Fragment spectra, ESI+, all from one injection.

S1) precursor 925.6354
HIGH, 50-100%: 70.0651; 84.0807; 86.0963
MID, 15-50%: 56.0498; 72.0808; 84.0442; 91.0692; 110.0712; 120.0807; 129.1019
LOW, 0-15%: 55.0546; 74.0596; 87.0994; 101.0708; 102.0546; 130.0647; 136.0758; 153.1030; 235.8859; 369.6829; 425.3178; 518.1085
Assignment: Low-mass fragments fit 136.0758 C8H10NO+, 130.0647 C9H8N+, 129.1019 C6H13N2O+, 120.0807 C8H10N+, 110.0712 C5H8N3+, 102.0546 C4H8NO2+, 101.0708 C4H9N2O+, 86.0963 C5H12N+, 84.0807 C5H10N+, 84.0442 C4H6NO+, 74.0596 C3H8NO+, 72.0808 C4H10N+, 70.0651 C4H8N+, 56.0498 C3H6N+, 55.0546 C4H7+. Often a marker: 120.0807 (phenylalanine immonium), 110.0712 (histidine immonium), 86.0963 (leucine or isoleucine immonium); isomers are possible. Retention 5.2 min.

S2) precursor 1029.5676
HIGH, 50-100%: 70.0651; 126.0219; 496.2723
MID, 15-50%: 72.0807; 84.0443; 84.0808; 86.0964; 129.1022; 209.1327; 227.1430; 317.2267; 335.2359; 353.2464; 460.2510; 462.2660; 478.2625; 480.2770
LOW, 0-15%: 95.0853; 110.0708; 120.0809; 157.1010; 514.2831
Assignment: Tentative composition C52H87N2O14S2+. The selected precursor is its M+2 isotope peak. Confidence 0.78. Retention 5.2 min.

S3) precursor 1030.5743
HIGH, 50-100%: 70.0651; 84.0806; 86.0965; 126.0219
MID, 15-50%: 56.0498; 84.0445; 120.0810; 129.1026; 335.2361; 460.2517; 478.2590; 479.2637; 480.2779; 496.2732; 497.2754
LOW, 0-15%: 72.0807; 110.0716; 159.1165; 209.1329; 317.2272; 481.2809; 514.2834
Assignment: Low-mass fragments fit 159.1165 C12H15+, 129.1026 C6H13N2O+, 120.0810 C8H10N+, 86.0965 C5H12N+, 84.0806 C5H10N+, 84.0445 C4H6NO+, 72.0807 C4H10N+, 70.0651 C4H8N+, 56.0498 C3H6N+. Often a marker: 120.0810 (phenylalanine immonium), 86.0965 (leucine or isoleucine immonium), 84.0806 (lysine or pipecolate immonium); isomers are possible. Retention 5.2 min.

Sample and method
Organism: Mus musculus
Instrument: Q Exactive
Genotype: wild type
Extract: 70% methanol
Material: duodenum
Project: BAAT knockout mouse metabolome
Tags: Mouse, bile acid, BAAT
Repository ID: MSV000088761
